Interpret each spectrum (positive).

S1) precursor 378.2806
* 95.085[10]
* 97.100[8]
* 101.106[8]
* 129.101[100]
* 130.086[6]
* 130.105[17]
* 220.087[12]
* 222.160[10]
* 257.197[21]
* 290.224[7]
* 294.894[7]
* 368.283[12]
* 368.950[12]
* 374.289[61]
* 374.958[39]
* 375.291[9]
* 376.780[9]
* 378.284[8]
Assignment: Low-mass fragments fit 101.106 C5H13N2+, 97.100 C7H13+. RT 373 s.

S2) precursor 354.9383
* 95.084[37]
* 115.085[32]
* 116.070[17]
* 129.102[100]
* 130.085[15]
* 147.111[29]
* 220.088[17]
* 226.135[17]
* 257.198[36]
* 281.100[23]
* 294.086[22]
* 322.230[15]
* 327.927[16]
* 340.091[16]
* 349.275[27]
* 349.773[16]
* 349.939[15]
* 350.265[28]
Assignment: Neutral losses: HCN to 327.927. Low-mass fragments fit 116.070 C5H10NO2+, 115.085 C5H11N2O+. RT 389 s.

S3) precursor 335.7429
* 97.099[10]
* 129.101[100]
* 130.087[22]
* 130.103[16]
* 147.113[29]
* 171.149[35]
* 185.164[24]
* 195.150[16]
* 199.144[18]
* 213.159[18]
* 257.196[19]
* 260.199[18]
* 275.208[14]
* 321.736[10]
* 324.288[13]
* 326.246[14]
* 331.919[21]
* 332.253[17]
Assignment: Low-mass fragments fit 97.099 C7H13+. RT 374 s.

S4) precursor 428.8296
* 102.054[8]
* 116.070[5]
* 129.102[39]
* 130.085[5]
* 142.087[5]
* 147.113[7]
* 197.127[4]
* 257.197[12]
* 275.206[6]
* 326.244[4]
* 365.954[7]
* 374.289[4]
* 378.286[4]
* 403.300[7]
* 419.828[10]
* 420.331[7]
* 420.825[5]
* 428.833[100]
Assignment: Low-mass fragments fit 116.070 C5H10NO2+, 102.054 C4H8NO2+. RT 373 s.

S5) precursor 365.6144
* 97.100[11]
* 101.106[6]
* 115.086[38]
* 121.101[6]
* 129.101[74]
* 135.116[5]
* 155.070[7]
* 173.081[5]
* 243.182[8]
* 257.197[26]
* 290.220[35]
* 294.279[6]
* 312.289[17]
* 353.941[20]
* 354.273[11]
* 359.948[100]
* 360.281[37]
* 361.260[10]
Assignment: Low-mass fragments fit 115.086 C5H11N2O+, 101.106 C5H13N2+, 97.100 C7H13+. RT 370 s.

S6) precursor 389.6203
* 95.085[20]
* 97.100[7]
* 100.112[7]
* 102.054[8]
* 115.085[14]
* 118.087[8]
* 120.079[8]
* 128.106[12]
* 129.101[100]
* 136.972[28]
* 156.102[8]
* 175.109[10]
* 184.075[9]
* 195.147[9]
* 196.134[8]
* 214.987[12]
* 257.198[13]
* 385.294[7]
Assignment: Low-mass fragments fit 118.087 C5H12NO2+, 115.085 C5H11N2O+, 102.054 C4H8NO2+, 100.112 C6H14N+, 97.100 C7H13+. RT 384 s.

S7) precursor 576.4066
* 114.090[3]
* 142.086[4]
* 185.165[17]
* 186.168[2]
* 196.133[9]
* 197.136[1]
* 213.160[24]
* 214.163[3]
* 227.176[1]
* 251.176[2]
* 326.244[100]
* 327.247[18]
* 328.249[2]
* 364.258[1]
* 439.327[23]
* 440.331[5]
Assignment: C31H54N5O5+; most likely C31H53N5O5 as [M+H]+. No structure assigned. Likely class: Carboxylic acids and derivatives. (p = 0.79). RT 377 s.
Fragment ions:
213.160 = C11H21N2O2+
196.133 = C11H18NO2+
185.165 = C10H21N2O+
Candidates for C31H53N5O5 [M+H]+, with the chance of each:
CNC(C(=O)NC(C(=O)N(C)C(C(=O)N(C)C(C(=O)NCCc1ccc(O)cc1)C(C)C)C(C)C)C(C)C)C(C)C: 22%
CNC(C(=O)NC(C(=O)N(C)C(C(=O)N(C)C(C(=O)NCCc1ccccc1O)C(C)C)C(C)C)C(C)C)C(C)C (in silico): 6%
other: 72%

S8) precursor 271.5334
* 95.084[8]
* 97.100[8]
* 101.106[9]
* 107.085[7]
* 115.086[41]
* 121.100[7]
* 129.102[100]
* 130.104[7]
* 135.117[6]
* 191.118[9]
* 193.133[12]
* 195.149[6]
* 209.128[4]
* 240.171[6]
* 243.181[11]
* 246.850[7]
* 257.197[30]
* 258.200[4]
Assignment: No confident match or formula. RT 380 s.

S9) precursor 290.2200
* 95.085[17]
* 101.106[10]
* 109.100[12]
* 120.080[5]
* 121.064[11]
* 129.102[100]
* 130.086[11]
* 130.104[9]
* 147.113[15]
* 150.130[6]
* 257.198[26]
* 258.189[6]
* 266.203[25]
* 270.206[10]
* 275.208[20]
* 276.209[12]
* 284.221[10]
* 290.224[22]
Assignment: Low-mass fragments fit 101.106 C5H13N2+. Ranked ion formulas (unconfirmed): C17H28N3O+ (score 0.20, explains 56%). RT 375 s.

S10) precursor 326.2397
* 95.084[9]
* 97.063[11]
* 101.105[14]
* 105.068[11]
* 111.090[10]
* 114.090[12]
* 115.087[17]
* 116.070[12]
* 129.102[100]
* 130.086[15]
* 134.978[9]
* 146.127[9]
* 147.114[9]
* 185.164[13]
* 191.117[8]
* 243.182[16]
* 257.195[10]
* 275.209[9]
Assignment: Low-mass fragments fit 146.127 C6H16N3O+, 116.070 C5H10NO2+, 115.087 C5H11N2O+, 101.105 C5H13N2+. Ranked ion formulas (unconfirmed): C17H32N3O3+ (score 0.12, explains 92%). RT 376 s.

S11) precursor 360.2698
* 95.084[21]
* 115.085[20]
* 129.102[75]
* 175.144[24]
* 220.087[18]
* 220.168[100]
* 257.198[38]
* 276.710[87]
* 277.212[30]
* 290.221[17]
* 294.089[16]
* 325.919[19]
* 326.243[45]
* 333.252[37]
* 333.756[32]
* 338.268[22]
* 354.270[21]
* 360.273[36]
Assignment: Low-mass fragments fit 115.085 C5H11N2O+. RT 388 s.

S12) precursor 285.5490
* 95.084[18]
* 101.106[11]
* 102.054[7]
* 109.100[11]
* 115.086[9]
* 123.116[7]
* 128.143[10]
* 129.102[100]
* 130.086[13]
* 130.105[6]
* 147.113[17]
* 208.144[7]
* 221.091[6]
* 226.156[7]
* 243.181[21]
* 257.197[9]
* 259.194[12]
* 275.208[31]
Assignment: Not annotated. RT 378 s.

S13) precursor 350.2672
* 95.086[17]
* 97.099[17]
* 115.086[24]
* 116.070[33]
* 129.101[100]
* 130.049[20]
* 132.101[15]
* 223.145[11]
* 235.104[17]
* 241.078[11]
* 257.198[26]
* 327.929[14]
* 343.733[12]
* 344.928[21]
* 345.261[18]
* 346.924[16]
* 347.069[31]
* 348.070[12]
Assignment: Composition C21H36NO3+; not identified further. This scan alone may not settle the call. Some main peaks are unassigned, so the spectrum may be mixed. RT 387 s.

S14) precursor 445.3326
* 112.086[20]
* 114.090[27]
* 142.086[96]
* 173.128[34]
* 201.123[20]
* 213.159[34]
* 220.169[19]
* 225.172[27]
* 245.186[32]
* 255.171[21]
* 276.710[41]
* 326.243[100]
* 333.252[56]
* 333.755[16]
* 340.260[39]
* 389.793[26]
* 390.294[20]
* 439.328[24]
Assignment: No annotation. RT 381 s.

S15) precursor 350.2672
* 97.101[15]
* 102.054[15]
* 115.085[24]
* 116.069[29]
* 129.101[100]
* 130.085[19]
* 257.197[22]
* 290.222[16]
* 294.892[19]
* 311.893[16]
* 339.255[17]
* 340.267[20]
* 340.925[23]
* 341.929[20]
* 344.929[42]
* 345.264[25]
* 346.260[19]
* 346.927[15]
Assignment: Tentative composition C21H36NO3+. This scan alone may not settle the call. Some main peaks are unassigned, so the spectrum may be mixed. RT 367 s.

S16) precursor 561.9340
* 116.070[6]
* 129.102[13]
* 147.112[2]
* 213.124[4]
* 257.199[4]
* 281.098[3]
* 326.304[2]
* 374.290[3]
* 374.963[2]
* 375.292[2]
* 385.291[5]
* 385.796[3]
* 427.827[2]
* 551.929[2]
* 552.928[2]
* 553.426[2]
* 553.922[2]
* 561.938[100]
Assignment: Low-mass fragments fit 116.070 C5H10NO2+. RT 388 s.

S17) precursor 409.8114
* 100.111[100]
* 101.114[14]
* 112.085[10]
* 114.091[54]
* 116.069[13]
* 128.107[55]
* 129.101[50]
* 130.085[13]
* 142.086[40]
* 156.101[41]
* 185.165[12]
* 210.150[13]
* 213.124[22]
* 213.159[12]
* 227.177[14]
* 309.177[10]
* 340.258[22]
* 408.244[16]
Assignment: Low-mass fragments fit 116.069 C5H10NO2+, 100.111 C6H14N+. RT 382 s.

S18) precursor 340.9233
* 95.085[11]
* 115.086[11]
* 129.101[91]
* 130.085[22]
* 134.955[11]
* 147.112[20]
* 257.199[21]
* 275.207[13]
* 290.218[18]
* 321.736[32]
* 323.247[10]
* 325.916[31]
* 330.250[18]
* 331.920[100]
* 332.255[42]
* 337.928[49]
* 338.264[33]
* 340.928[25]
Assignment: Low-mass fragments fit 115.086 C5H11N2O+. RT 371 s.

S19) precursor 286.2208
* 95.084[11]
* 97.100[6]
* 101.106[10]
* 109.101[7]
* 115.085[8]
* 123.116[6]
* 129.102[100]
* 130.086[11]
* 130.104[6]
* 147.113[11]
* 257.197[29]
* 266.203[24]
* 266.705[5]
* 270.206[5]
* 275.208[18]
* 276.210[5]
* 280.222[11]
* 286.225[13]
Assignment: Low-mass fragments fit 115.085 C5H11N2O+, 101.106 C5H13N2+, 97.100 C7H13+. RT 372 s.

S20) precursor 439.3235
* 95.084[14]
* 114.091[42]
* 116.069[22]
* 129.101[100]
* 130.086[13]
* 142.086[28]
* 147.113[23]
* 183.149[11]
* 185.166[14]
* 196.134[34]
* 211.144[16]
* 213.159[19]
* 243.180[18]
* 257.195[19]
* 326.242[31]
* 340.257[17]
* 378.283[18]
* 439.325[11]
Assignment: Low-mass fragments fit 116.069 C5H10NO2+. RT 379 s.

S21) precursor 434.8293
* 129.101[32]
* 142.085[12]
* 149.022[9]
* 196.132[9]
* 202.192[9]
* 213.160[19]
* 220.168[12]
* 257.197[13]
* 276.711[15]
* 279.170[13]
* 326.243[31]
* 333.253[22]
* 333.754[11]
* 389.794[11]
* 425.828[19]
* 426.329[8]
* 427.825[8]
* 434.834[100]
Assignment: Unassigned. RT 377 s.

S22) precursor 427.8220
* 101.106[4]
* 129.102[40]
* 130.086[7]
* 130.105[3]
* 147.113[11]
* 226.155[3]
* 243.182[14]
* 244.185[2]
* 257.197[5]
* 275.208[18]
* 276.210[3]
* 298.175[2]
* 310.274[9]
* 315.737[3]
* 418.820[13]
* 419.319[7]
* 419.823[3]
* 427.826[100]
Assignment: Low-mass fragments fit 101.106 C5H13N2+. RT 376 s.

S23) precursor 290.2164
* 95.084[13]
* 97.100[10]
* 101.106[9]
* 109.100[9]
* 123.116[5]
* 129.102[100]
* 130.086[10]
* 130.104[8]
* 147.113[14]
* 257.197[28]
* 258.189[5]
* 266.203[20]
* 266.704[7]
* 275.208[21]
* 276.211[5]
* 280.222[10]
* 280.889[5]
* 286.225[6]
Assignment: Low-mass fragments fit 101.106 C5H13N2+, 97.100 C7H13+. RT 371 s.

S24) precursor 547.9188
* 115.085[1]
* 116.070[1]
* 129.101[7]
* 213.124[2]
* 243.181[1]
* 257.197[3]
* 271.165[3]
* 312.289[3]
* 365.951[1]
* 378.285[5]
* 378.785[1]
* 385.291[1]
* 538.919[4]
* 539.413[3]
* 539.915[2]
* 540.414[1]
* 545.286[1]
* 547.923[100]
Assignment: Low-mass fragments fit 116.070 C5H10NO2+, 115.085 C5H11N2O+. RT 370 s.

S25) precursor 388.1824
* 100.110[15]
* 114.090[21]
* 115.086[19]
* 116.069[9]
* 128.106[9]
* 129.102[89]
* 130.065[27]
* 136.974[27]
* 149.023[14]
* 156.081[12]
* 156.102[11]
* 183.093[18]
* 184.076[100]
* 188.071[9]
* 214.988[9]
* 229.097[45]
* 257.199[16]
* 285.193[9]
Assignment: Low-mass fragments fit 116.069 C5H10NO2+, 115.086 C5H11N2O+, 100.110 C6H14N+. RT 381 s.

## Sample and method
Sample origin: Photorhabdus or Xenorhabdus
MS platform: impact
Preparation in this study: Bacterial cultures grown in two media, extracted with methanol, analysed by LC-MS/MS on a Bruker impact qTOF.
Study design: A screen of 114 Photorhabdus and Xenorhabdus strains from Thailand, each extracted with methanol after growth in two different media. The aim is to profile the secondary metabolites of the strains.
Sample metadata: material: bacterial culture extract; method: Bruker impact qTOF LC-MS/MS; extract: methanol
Project: PhotoXeno Thai screen
